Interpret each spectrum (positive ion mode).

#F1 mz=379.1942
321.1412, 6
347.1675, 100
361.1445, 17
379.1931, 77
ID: Ion formula probably C15H32NaO9+. Another ion of the same compound would help confirm this. Confidence 0.55. Retention time: 3.5 min.
Annotated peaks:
- 347.1675: C14H28NaO8+ loss of CH4O
- 379.1931: precursor

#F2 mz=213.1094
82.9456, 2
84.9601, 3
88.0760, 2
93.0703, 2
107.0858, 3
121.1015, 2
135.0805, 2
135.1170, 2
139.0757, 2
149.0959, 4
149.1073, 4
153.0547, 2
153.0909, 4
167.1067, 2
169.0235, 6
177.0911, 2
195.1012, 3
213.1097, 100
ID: The ion is C9H18NaO4+. Another ion of the same compound would help confirm this. Retention time: 3.1 min.

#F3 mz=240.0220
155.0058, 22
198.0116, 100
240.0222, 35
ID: Ion formula probably C11H8ClFNO2+. Confidence 0.58. Retention time: 3.3 min.
Annotated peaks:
- 155.0058: C8H5ClF+ loss of C3H3NO2
- 198.0116: C9H6ClFNO+ loss of C2H2O
- 240.0222: precursor

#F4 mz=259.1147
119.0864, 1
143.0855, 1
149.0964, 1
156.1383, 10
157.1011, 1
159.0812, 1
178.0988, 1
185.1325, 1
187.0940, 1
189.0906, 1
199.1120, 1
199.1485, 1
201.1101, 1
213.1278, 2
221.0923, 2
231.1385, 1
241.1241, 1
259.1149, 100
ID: Ion formula probably C10H20NaO6+. This scan alone may not settle the call. Retention time: 3.3 min.

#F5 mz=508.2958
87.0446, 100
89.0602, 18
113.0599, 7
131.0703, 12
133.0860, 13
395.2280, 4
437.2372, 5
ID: By mass alone: 133.0860 C6H13O3+, 131.0703 C6H11O3+, 113.0599 C6H9O2+, 89.0602 C4H9O2+, 87.0446 C4H7O2+. Commonly read as 89.0602 (polyethylene glycol unit), though other structures fit. Retention time: 3.6 min.

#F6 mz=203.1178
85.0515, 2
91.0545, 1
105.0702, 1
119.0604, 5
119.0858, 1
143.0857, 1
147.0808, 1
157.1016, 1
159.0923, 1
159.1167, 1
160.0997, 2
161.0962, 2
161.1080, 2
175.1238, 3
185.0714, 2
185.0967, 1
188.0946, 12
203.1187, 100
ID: Ion formula probably C12H15N2O+. Confidence 0.68. Retention time: 3.1 min.
Annotated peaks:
- 91.0545: C7H7+
- 105.0702: C8H9+ loss of C4H6N2O
- 119.0604: C7H7N2+ loss of C5H8O
- 119.0858: C9H11+ loss of C3H4N2O
- 143.0857: C11H11+ loss of CH4N2O
- 147.0808: C10H11O+ loss of C2H4N2
- 159.0923: C10H11N2+ loss of C2H4O
- 160.0997: C10H12N2+•
- 161.0962: C11H13O+ loss of CH2N2
- 161.1080: C10H13N2+ loss of C2H2O
- 175.1238: C11H15N2+ loss of CO
- 188.0946: C11H12N2O+•
- 203.1187: precursor

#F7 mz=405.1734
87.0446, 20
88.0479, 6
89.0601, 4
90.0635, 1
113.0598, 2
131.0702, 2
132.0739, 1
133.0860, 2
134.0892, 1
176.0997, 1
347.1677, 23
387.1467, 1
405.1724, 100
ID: Ion formula probably C16H30NaO10+. Another ion of the same compound would help confirm this. Confidence 0.72. Retention time: 3.4 min.
Annotated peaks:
- 87.0446: C4H7O2+
- 89.0601: C4H9O2+
- 113.0598: C6H9O2+
- 131.0702: C6H11O3+
- 133.0860: C6H13O3+
- 347.1677: C14H28NaO8+ loss of C2H2O2
- 405.1724: precursor

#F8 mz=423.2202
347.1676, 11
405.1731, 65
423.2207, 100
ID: The ion is C17H36NaO10+. Another ion of the same compound would help confirm this. Retention time: 3.4 min.

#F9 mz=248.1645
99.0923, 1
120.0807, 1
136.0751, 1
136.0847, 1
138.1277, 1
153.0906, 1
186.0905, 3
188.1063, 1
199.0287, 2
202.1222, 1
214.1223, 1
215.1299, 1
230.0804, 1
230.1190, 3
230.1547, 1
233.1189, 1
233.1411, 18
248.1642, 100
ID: Likely formula C15H21NO2 ([M+H]+, ion C15H22NO2+). Confidence 0.72. Retention time: 3.2 min.
Annotated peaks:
- 120.0807: C8H10N+
- 136.0751: C8H10NO+
- 138.1277: C9H16N+
- 153.0906: C9H13O2+ loss of C6H9N
- 202.1222: C13H16NO+ loss of C2H6O
- 214.1223: C14H16NO+ loss of CH6O
- 230.1547: C15H20NO+ loss of H2O
- 233.1411: C14H19NO2+•
- 248.1642: precursor

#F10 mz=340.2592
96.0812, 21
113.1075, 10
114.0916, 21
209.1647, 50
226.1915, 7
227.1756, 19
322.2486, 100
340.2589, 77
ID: Likely O=C1CCCCCNC(=O)CCCCCNC(=O)CCCCCN1 (C18H33N3O3, [M+H]+). Confidence 0.75. Retention time: 3.8 min.
Annotated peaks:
- 96.0812: C6H10N+
- 113.1075: C6H13N2+
- 114.0916: C6H12NO+
- 209.1647: C12H21N2O+
- 226.1915: C12H24N3O+
- 227.1756: C12H23N2O2+
- 322.2486: C18H32N3O2+ loss of H2O
- 340.2589: precursor
Candidates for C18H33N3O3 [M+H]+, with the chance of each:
- O=C1CCCCCNC(=O)CCCCCNC(=O)CCCCCN1: 75%
- not listed: 25%

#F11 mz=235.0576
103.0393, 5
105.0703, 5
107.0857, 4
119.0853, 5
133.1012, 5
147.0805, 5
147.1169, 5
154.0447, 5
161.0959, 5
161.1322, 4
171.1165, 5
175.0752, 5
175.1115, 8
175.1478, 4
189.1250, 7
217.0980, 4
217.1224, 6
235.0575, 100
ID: The ion is C10H12NaO5+. Another ion of the same compound would help confirm this. Retention time: 3.4 min.

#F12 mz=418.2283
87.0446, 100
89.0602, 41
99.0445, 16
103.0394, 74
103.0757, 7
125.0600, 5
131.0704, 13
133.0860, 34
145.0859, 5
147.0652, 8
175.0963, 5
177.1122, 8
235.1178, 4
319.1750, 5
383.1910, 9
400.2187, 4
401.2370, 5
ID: Ion formula probably C16H36NO11+. Another ion of the same compound would help confirm this. Confidence 0.82. Retention time: 3.4 min.
Annotated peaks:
- 87.0446: C4H7O2+
- 89.0602: C4H9O2+
- 99.0445: C5H7O2+
- 103.0394: C4H7O3+
- 103.0757: C5H11O2+
- 125.0600: C7H9O2+
- 131.0704: C6H11O3+
- 133.0860: C6H13O3+
- 145.0859: C7H13O3+
- 147.0652: C6H11O4+
- 175.0963: C8H15O4+
- 177.1122: C8H17O4+
- 319.1750: C15H27O7+ loss of CH9NO4
- 383.1910: C16H31O10+ loss of H2O + NH3
- 400.2187: C16H34NO10+ loss of H2O

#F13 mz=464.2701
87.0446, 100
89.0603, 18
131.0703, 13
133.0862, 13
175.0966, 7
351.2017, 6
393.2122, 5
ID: By mass alone: 133.0862 C6H13O3+, 131.0703 C6H11O3+, 89.0603 C4H9O2+, 87.0446 C4H7O2+. Commonly read as 89.0603 (polyethylene glycol unit), though other structures fit. Retention time: 3.4 min.

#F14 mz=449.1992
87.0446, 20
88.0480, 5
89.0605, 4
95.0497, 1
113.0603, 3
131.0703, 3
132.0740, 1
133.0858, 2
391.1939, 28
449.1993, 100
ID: Ion formula probably C18H34NaO11+. Confidence 0.62. Retention time: 3.7 min.
Annotated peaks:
- 87.0446: C4H7O2+
- 89.0605: C4H9O2+
- 95.0497: C6H7O+
- 113.0603: C6H9O2+
- 131.0703: C6H11O3+
- 133.0858: C6H13O3+
- 391.1939: C16H32NaO9+ loss of C2H2O2
- 449.1993: precursor
Candidates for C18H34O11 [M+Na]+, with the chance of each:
- CC(=O)OCCOCCOCCOCCOCCOCCOCCOCC(=O)O: 52%
- not listed: 48%

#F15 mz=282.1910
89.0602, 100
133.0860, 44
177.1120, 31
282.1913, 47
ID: Likely 18-Crown-6, C1COCCOCCOCCOCCOCCO1 (C12H24O6, [M+NH4]+). Confidence 0.79. Retention time: 3.6 min.
Annotated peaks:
- 89.0602: C4H9O2+
- 133.0860: C6H13O3+
- 177.1120: C8H17O4+
- 282.1913: precursor
Candidates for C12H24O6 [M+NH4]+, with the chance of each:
- 18-Crown-6, C1COCCOCCOCCOCCOCCO1: 79%
- not listed: 21%

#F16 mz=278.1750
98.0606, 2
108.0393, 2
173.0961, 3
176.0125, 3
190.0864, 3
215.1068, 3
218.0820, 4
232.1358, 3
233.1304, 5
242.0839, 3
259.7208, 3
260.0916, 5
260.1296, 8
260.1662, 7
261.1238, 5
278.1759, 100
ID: Ion formula probably C16H24NO3+. Retention time: 3.2 min.

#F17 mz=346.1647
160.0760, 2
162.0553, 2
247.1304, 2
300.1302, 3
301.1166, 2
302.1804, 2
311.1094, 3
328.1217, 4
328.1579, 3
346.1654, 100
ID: Ion formula probably C19H24NO5+. Retention time: 3.5 min.

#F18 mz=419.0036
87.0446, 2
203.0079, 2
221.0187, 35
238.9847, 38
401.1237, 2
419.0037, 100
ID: Likely Sucralose, OCC1OC(OC2(CCl)OC(CCl)C(O)C2O)C(O)C(O)C1Cl or a close isomer (C12H19Cl3O8, [M+Na]+). Class: Organooxygen compounds. Confidence 0.81. Retention time: 3.8 min.
Annotated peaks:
- 87.0446: C4H7O2+
- 203.0079: C6H9ClNaO4+
- 221.0187: C6H11ClNaO5+
- 238.9847: C6H10Cl2NaO4+
- 419.0037: precursor
Candidates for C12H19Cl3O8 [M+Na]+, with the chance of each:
- Sucralose, OCC1OC(OC2(CCl)OC(CCl)C(O)C2O)C(O)C(O)C1Cl: 81%
- not listed: 19%

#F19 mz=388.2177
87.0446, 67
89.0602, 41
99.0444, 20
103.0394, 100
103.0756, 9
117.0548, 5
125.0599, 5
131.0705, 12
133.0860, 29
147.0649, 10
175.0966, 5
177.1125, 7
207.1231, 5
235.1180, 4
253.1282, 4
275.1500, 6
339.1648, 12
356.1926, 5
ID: Ion formula probably C15H34NO10+. Confidence 0.56. Retention time: 3.5 min.
Annotated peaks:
- 87.0446: C4H7O2+
- 89.0602: C4H9O2+
- 99.0444: C5H7O2+
- 103.0394: C4H7O3+
- 103.0756: C5H11O2+
- 117.0548: C5H9O3+
- 125.0599: C7H9O2+
- 131.0705: C6H11O3+
- 133.0860: C6H13O3+
- 147.0649: C6H11O4+
- 175.0966: C8H15O4+
- 177.1125: C8H17O4+
- 207.1231: C9H19O5+
- 253.1282: C10H21O7+
- 275.1500: C13H23O6+
- 339.1648: C14H27O9+ loss of CH7NO
- 356.1926: C14H30NO9+ loss of CH4O
Candidates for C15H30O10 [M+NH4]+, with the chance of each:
- O=C(O)OCCOCCOCCOCCOCCOCCOCCO: 11%
- not listed: 89%

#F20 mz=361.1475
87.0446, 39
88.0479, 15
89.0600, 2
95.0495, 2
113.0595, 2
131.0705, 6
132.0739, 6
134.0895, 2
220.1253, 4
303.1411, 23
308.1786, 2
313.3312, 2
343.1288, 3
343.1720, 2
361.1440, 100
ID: By mass alone: 131.0705 C6H11O3+, 113.0595 C6H9O2+, 95.0495 C6H7O+, 89.0600 C4H9O2+, 87.0446 C4H7O2+. Retention time: 3.1 min.

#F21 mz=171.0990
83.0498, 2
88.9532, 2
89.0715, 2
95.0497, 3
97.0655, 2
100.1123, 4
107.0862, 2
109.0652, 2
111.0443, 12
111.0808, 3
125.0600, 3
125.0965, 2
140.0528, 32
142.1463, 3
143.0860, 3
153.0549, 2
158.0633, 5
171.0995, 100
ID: By mass alone: 125.0600 C7H9O2+, 111.0443 C6H7O2+, 97.0655 C6H9O+, 95.0497 C6H7O+. Retention time: 3.1 min.

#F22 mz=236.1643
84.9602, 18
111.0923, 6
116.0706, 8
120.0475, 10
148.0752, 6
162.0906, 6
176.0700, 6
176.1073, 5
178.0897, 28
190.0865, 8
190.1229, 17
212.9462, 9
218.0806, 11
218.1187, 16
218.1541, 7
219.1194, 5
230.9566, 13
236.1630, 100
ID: Neutral losses: H2O to 218.1541, C2H6O to 190.1229. By mass alone: 116.0706 C5H10NO2+. Retention time: 3.5 min.

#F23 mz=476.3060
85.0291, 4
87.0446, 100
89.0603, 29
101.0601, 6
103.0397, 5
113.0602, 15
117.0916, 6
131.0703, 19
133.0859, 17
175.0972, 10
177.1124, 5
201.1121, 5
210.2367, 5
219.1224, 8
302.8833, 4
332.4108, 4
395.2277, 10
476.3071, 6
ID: [M+NH4]+ of C20H42O11; a weak lead is decaethylene glycol, OCCOCCOCCOCCOCCOCCOCCOCCOCCOCCO or something close to it. Confidence 0.68. Retention time: 3.6 min.
Annotated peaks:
- 85.0291: C4H5O2+
- 87.0446: C4H7O2+
- 89.0603: C4H9O2+
- 101.0601: C5H9O2+
- 103.0397: C4H7O3+
- 113.0602: C6H9O2+
- 117.0916: C6H13O2+
- 131.0703: C6H11O3+
- 133.0859: C6H13O3+
- 175.0972: C8H15O4+
- 177.1124: C8H17O4+
- 201.1121: C10H17O4+
- 219.1224: C10H19O5+
- 395.2277: C18H35O9+ loss of C2H11NO2
- 476.3071: precursor
Candidates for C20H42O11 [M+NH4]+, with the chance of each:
- decaethylene glycol, OCCOCCOCCOCCOCCOCCOCCOCCOCCOCCO: 36%
- COC(COCCOCCOCCOCCOCCOCCOCCOCCO)OC: 3%
- not listed: 61%

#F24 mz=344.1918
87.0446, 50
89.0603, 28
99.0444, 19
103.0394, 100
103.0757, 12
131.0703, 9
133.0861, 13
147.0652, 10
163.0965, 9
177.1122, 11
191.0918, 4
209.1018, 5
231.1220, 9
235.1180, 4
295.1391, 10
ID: Likely formula C13H26O9 ([M+NH4]+, ion C13H30NO9+). Confidence 0.80. Retention time: 3.2 min.
Annotated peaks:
- 87.0446: C4H7O2+
- 89.0603: C4H9O2+
- 99.0444: C5H7O2+
- 103.0394: C4H7O3+
- 103.0757: C5H11O2+
- 131.0703: C6H11O3+
- 133.0861: C6H13O3+
- 147.0652: C6H11O4+
- 163.0965: C7H15O4+
- 177.1122: C8H17O4+
- 209.1018: C8H17O6+
- 235.1180: C10H19O6+
- 295.1391: C12H23O8+ loss of CH7NO

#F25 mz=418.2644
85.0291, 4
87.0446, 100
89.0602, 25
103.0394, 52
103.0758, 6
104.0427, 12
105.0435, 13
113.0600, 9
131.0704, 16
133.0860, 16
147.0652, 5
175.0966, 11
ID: [M+NH4]+ of C17H36O10; a weak lead is COC(O)COCCOCCOCCOCCOCCOCCOCCO or something close to it. Confidence 0.50. Retention time: 3.7 min.
Annotated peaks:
- 85.0291: C4H5O2+
- 87.0446: C4H7O2+
- 89.0602: C4H9O2+
- 103.0394: C4H7O3+
- 103.0758: C5H11O2+
- 113.0600: C6H9O2+
- 131.0704: C6H11O3+
- 133.0860: C6H13O3+
- 147.0652: C6H11O4+
- 175.0966: C8H15O4+
Candidates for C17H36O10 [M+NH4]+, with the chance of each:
- COC(O)COCCOCCOCCOCCOCCOCCOCCO: 27%
- not listed: 73%

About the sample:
Source given for the study: environmental samples
Acquired on: Q Exactive
Study design: Coastal seawater samples from Algoa Bay, South Africa, collected in 2019, were extracted and profiled by untargeted LC-MS/MS to characterise dissolved organic matter. Runs include DOM samples, Green and Salty sample groups, blanks and pooled QCs.
Preparation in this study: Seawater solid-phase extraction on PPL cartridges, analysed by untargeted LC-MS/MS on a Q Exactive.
Material: coastal sea water DOM
Extract: PPL solid-phase extraction
Dataset: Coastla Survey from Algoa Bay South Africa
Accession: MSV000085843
